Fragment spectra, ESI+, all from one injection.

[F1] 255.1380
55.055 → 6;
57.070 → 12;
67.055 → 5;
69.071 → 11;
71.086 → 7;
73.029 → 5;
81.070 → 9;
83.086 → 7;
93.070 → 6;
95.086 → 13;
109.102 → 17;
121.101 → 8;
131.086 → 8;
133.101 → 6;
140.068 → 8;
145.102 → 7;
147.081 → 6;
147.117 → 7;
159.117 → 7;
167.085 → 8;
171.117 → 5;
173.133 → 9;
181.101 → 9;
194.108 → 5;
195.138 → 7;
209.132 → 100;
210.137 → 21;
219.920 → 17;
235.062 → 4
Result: C17H19O2+; most likely C17H18O2 as [M+H]+. No structure assigned. Estimated probability 0.90. Observed at 8.8 min.
Fragment ions: 209.132: C16H17+ (CH2O2 lost); 181.101: C14H13+ (C3H6O2 lost); 173.133: C13H17+ (C4H2O2 lost); 171.117: C13H15+ (C4H4O2 lost); 167.085: C13H11+ (C4H8O2 lost); 159.117: C12H15+ (C5H4O2 lost); 147.117: C11H15+ (C6H4O2 lost); 147.081: C10H11O+ (C7H8O lost); 145.102: C11H13+ (C6H6O2 lost); 133.101: C10H13+ (C7H6O2 lost); 131.086: C10H11+ (C7H8O2 lost); 121.101: C9H13+ (C8H6O2 lost); 109.102: C8H13+ (C9H6O2 lost); 95.086: C7H11+ (C10H8O2 lost); 93.070: C7H9+ (C10H10O2 lost); 83.086: C6H11+ (C11H8O2 lost); 81.070: C6H9+ (C11H10O2 lost); 73.029: C3H5O2+ (C14H14 lost); 71.086: C5H11+ (C12H8O2 lost); 69.071: C5H9+ (C12H10O2 lost); 67.055: C5H7+ (C12H12O2 lost); 57.070: C4H9+ (C13H10O2 lost); 55.055: C4H7+

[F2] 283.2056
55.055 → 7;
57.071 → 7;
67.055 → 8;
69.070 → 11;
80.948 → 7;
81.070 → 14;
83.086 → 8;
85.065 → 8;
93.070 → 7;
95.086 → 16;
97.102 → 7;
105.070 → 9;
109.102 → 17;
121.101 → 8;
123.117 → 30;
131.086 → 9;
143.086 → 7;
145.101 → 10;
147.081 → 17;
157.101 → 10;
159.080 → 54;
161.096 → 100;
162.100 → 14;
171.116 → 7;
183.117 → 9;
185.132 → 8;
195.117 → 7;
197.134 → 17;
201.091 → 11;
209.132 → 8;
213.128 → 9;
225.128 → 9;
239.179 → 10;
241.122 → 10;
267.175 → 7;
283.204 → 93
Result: Tentative formulas, best first: C20H27O+ (73% of fragment height). Under C20H27O+: peaks explained: 267.175 C19H23O+, 239.179 C18H23+, 225.128 C16H17O+, 213.128 C15H17O+, 209.132 C16H17+, 197.134 C15H17+, 195.117 C15H15+, 185.132 C14H17+, 183.117 C14H15+, 171.116 C13H15+, 161.096 C11H13O+, 159.080 C11H11O+, 157.101 C12H13+, 147.081 C10H11O+, 145.101 C11H13+, 143.086 C11H11+, 131.086 C10H11+, 123.117 C9H15+, 121.101 C9H13+, 109.102 C8H13+, 105.070 C8H9+, 97.102 C7H13+, 95.086 C7H11+, 93.070 C7H9+, 85.065 C5H9O+, 83.086 C6H11+, 81.070 C6H9+, 69.070 C5H9+, 67.055 C5H7+, 57.071 C4H9+, 55.055 C4H7+. Observed at 8.9 min.

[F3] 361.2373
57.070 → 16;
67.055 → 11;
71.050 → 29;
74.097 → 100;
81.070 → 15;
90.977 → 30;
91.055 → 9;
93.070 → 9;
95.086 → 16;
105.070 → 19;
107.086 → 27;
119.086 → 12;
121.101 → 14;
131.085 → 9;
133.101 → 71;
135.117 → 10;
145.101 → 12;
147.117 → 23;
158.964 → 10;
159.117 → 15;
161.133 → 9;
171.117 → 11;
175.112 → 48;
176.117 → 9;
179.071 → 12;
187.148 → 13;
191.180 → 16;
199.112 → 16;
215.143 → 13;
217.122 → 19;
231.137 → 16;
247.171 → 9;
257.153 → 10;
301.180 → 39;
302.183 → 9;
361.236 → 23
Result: Best ion formula, uncertain: C22H33O4+. Estimated probability 0.88. Observed at 8.9 min.
Fragment ions: 361.236: precursor; 301.180: C19H25O3+ (C3H8O lost); 257.153: C17H21O2+ (C5H12O2 lost); 231.137: C15H19O2+ (C7H14O2 lost); 217.122: C14H17O2+ (C8H16O2 lost); 215.143: C15H19O+ (C7H14O3 lost); 199.112: C14H15O+ (C8H18O3 lost); 191.180: C14H23+ (C8H10O4 lost); 187.148: C14H19+ (C8H14O4 lost); 179.071: C10H11O3+ (C12H22O lost); 175.112: C12H15O+ (C10H18O3 lost); 171.117: C13H15+ (C9H18O4 lost); 161.133: C12H17+; 159.117: C12H15+; 147.117: C11H15+; 145.101: C11H13+; 135.117: C10H15+; 133.101: C10H13+; 131.085: C10H11+; 121.101: C9H13+; 119.086: C9H11+; 107.086: C8H11+; 105.070: C8H9+; 95.086: C7H11+; 93.070: C7H9+; 91.055: C7H7+; 81.070: C6H9+; 71.050: C4H7O+; 67.055: C5H7+; 57.070: C4H9+

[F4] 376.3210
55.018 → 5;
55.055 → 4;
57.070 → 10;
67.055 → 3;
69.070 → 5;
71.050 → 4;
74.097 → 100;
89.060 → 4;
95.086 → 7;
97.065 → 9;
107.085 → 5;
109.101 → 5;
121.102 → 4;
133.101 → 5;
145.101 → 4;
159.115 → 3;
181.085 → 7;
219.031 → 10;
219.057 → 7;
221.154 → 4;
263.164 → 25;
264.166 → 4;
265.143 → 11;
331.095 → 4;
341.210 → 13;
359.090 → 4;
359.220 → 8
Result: Best ion formula, uncertain: C24H42NO2+. Estimated probability 0.83. Observed at 8.9 min.
Fragment ions: 145.101: C11H13+; 133.101: C10H13+; 121.102: C9H13+; 109.101: C8H13+; 107.085: C8H11+; 97.065: C6H9O+; 95.086: C7H11+; 74.097: C4H12N+; 71.050: C4H7O+; 69.070: C5H9+; 57.070: C4H9+; 55.018: C3H3O+

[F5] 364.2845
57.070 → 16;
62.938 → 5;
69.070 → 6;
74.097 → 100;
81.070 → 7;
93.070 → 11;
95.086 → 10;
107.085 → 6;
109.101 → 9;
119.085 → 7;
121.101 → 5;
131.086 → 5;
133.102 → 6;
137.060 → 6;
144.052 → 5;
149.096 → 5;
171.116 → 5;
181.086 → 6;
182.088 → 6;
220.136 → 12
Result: Ion formula C22H38NO3+; adduct and structure open. Estimated probability 0.99. Observed at 8.9 min.
Fragment ions: 181.086: C10H13O3+ (C12H25N lost); 171.116: C13H15+ (C9H23NO3 lost); 149.096: C10H13O+; 137.060: C8H9O2+; 133.102: C10H13+; 131.086: C10H11+; 121.101: C9H13+; 119.085: C9H11+; 109.101: C8H13+; 107.085: C8H11+; 95.086: C7H11+; 93.070: C7H9+; 81.070: C6H9+; 74.097: C4H12N+; 69.070: C5H9+; 57.070: C4H9+

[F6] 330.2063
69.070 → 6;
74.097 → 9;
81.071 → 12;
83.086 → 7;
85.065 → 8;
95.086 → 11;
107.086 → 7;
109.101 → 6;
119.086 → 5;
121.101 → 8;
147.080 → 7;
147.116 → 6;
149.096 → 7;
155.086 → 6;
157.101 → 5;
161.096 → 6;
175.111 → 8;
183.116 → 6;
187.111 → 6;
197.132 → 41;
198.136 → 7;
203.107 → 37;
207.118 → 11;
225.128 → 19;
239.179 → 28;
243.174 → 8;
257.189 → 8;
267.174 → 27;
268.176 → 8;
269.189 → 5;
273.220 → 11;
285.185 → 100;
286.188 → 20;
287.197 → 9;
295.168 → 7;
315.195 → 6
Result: C20H28NO3+; most likely C20H24O3 as [M+NH4]+. No structure assigned. Estimated probability 0.72. Observed at 9.0 min.
Fragment ions: 285.185: C19H25O2+ (CH3NO lost); 267.174: C19H23O+ (CH5NO2 lost); 239.179: C18H23+ (C2H5NO3 lost); 225.128: C16H17O+ (C4H11NO2 lost); 203.107: C13H15O2+ (C7H13NO lost); 197.132: C15H17+ (C5H11NO3 lost); 187.111: C13H15O+ (C7H13NO2 lost); 183.116: C14H15+ (C6H13NO3 lost); 175.111: C12H15O+ (C8H13NO2 lost); 161.096: C11H13O+ (C9H15NO2 lost); 157.101: C12H13+ (C8H15NO3 lost); 155.086: C12H11+ (C8H17NO3 lost); 149.096: C10H13O+ (C10H15NO2 lost); 147.116: C11H15+ (C9H13NO3 lost); 147.080: C10H11O+ (C10H17NO2 lost); 121.101: C9H13+; 119.086: C9H11+; 109.101: C8H13+; 107.086: C8H11+; 95.086: C7H11+; 85.065: C5H9O+; 83.086: C6H11+; 81.071: C6H9+; 69.070: C5H9+

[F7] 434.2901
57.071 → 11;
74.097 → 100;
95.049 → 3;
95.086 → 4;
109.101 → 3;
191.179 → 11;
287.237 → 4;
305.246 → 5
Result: Best ion formula, uncertain: C25H40NO5+. This ion alone may not settle the call. Estimated probability 0.69. Observed at 9.0 min.
Fragment ions: 191.179: C14H23+; 74.097: C4H12N+; 57.071: C4H9+

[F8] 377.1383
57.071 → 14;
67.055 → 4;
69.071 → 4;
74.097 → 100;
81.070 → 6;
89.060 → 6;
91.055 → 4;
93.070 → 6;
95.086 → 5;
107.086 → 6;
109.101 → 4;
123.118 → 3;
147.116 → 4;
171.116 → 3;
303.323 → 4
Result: Fragments with one fitting formula: 107.086 C8H11+, 95.086 C7H11+, 93.070 C7H9+, 89.060 C4H9O2+, 81.070 C6H9+, 74.097 C4H12N+. Observed at 9.2 min.

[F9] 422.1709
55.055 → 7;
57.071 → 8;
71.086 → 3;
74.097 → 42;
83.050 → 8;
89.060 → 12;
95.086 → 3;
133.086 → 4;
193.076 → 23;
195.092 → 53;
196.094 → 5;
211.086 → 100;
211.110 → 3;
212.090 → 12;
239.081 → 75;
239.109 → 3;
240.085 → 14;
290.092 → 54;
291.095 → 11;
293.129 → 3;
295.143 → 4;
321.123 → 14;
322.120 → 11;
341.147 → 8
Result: Best ion formula, uncertain: C23H24N3O5+. Estimated probability 0.52. Observed at 9.2 min.
Fragment ions: 322.120: C20H18O4+•; 321.123: C19H17N2O3+ (C4H7NO2 lost); 290.092: C17H12N3O2+ (C6H12O3 lost); 239.081: C14H11N2O2+ (C9H13NO3 lost); 211.086: C13H11N2O+; 195.092: C13H11N2+; 193.076: C13H9N2+; 83.050: C5H7O+; 74.097: C4H12N+; 57.071: C4H9+; 55.055: C4H7+

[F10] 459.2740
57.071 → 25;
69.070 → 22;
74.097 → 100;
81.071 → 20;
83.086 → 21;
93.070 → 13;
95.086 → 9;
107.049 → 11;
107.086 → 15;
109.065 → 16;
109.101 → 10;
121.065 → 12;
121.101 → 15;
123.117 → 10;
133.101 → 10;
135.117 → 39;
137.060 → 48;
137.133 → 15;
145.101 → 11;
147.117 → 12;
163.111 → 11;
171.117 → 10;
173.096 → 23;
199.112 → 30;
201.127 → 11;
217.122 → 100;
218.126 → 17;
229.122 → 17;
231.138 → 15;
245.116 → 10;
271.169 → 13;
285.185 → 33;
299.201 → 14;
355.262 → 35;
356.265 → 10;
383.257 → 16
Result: Best ion formula, uncertain: C27H39O6+. Estimated probability 0.61. Observed at 9.2 min.
Fragment ions: 299.201: C20H27O2+ (C7H12O4 lost); 285.185: C19H25O2+ (C8H14O4 lost); 271.169: C18H23O2+ (C9H16O4 lost); 231.138: C15H19O2+; 217.122: C14H17O2+; 201.127: C14H17O+; 199.112: C14H15O+; 173.096: C12H13O+; 171.117: C13H15+; 163.111: C11H15O+; 147.117: C11H15+; 145.101: C11H13+; 137.133: C10H17+; 137.060: C8H9O2+; 135.117: C10H15+; 133.101: C10H13+; 123.117: C9H15+; 121.101: C9H13+; 121.065: C8H9O+; 109.101: C8H13+; 109.065: C7H9O+; 107.086: C8H11+; 107.049: C7H7O+; 95.086: C7H11+; 93.070: C7H9+; 83.086: C6H11+; 81.071: C6H9+; 69.070: C5H9+; 57.071: C4H9+

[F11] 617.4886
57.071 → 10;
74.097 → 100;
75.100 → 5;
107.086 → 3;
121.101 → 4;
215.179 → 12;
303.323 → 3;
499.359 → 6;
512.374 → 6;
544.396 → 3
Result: Fragments with one fitting formula: 74.097 C4H12N+. Tentative formulas, best first: C37H65N2O5+ (54% of fragment height). Observed at 9.2 min.

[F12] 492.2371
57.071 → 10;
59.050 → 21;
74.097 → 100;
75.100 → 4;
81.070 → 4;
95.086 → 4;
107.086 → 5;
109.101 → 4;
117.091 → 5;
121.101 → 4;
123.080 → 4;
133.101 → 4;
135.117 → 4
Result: Fragments with one fitting formula: 74.097 C4H12N+. Tentative formulas, best first: C29H34NO6+ (66% of fragment height); C21H38N3O8S+ (66% of fragment height). Observed at 9.3 min.

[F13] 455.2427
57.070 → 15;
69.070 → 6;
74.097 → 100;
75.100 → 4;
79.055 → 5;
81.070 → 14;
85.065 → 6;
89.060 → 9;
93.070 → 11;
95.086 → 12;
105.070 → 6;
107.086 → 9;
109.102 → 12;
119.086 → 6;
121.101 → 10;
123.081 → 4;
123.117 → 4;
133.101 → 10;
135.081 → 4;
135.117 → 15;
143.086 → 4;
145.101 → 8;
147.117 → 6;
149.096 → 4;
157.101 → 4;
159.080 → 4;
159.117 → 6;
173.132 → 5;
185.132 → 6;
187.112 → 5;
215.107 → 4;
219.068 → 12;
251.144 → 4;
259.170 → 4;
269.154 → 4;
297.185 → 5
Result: Fragments with one fitting formula: 159.117 C12H15+, 147.117 C11H15+, 145.101 C11H13+, 133.101 C10H13+, 121.101 C9H13+, 119.086 C9H11+, 109.102 C8H13+, 107.086 C8H11+, 105.070 C8H9+, 95.086 C7H11+, 93.070 C7H9+, 89.060 C4H9O2+, 85.065 C5H9O+, 81.070 C6H9+, 74.097 C4H12N+, 69.070 C5H9+. Observed at 9.3 min.

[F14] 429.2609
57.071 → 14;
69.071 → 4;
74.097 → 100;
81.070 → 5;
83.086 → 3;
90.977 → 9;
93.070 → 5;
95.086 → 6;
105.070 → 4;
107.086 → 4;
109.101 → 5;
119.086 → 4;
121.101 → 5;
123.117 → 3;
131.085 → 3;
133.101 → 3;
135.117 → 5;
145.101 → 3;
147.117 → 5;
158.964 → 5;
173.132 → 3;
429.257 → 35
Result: Fragments with one fitting formula: 135.117 C10H15+, 95.086 C7H11+, 93.070 C7H9+, 74.097 C4H12N+. Observed at 9.4 min.

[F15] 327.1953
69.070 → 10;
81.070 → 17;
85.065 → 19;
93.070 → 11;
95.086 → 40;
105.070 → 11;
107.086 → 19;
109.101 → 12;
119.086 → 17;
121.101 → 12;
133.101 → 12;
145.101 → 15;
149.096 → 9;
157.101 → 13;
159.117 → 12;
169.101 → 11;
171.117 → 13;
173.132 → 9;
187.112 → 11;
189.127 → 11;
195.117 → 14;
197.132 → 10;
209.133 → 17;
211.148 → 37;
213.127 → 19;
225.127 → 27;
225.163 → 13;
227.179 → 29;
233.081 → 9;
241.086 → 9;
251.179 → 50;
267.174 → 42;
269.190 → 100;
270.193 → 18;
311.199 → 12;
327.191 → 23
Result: Best ion formula, uncertain: C21H27O3+. Estimated probability 0.83. Observed at 9.4 min.
Fragment ions: 269.190: C19H25O+ (C2H2O2 lost); 267.174: C19H23O+ (C2H4O2 lost); 251.179: C19H23+ (C2H4O3 lost); 241.086: C15H13O3+ (C6H14 lost); 227.179: C17H23+ (C4H4O3 lost); 225.163: C17H21+ (C4H6O3 lost); 225.127: C16H17O+ (C5H10O2 lost); 213.127: C15H17O+ (C6H10O2 lost); 211.148: C16H19+ (C5H8O3 lost); 209.133: C16H17+ (C5H10O3 lost); 197.132: C15H17+ (C6H10O3 lost); 195.117: C15H15+ (C6H12O3 lost); 189.127: C13H17O+ (C8H10O2 lost); 187.112: C13H15O+ (C8H12O2 lost); 173.132: C13H17+ (C8H10O3 lost); 171.117: C13H15+ (C8H12O3 lost); 169.101: C13H13+ (C8H14O3 lost); 159.117: C12H15+ (C9H12O3 lost); 157.101: C12H13+ (C9H14O3 lost); 149.096: C10H13O+ (C11H14O2 lost); 145.101: C11H13+ (C10H14O3 lost); 133.101: C10H13+ (C11H14O3 lost); 121.101: C9H13+; 119.086: C9H11+; 109.101: C8H13+; 107.086: C8H11+; 105.070: C8H9+; 95.086: C7H11+; 93.070: C7H9+; 85.065: C5H9O+; 81.070: C6H9+; 69.070: C5H9+

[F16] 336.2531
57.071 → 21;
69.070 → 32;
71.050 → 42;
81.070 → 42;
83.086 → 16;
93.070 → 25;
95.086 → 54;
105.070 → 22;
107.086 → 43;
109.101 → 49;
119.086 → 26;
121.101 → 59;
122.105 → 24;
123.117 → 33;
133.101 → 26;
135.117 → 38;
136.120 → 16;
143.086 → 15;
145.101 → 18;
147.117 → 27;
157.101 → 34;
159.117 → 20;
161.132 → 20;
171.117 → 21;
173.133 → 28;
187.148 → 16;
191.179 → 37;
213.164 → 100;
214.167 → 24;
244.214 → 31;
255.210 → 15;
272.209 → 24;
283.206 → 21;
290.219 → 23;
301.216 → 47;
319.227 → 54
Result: C20H34NO3+; most likely C20H30O3 as [M+NH4]+. No structure assigned. Estimated probability 0.98. Observed at 9.4 min.
Fragment ions: 319.227: C20H31O3+ (NH3 lost); 301.216: C20H29O2+ (H2O + NH3 lost); 283.206: C20H27O+ (2 H2O + NH3 lost); 191.179: C14H23+ (C6H11NO3 lost); 187.148: C14H19+ (C6H15NO3 lost); 173.133: C13H17+ (C7H17NO3 lost); 171.117: C13H15+ (C7H19NO3 lost); 161.132: C12H17+ (C8H17NO3 lost); 159.117: C12H15+ (C8H19NO3 lost); 157.101: C12H13+ (C8H21NO3 lost); 147.117: C11H15+ (C9H19NO3 lost); 145.101: C11H13+ (C9H21NO3 lost); 143.086: C11H11+ (C9H23NO3 lost); 135.117: C10H15+; 133.101: C10H13+; 123.117: C9H15+; 121.101: C9H13+; 119.086: C9H11+; 109.101: C8H13+; 107.086: C8H11+; 105.070: C8H9+; 95.086: C7H11+; 93.070: C7H9+; 83.086: C6H11+; 81.070: C6H9+; 71.050: C4H7O+; 69.070: C5H9+; 57.071: C4H9+

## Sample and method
Source given for the study: environmental samples
MS platform: Q Exactive HF
Preparation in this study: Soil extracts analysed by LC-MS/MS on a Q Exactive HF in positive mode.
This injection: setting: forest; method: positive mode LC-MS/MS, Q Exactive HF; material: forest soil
Data set: Tuebingen Forest Soil Meta-Metabolome
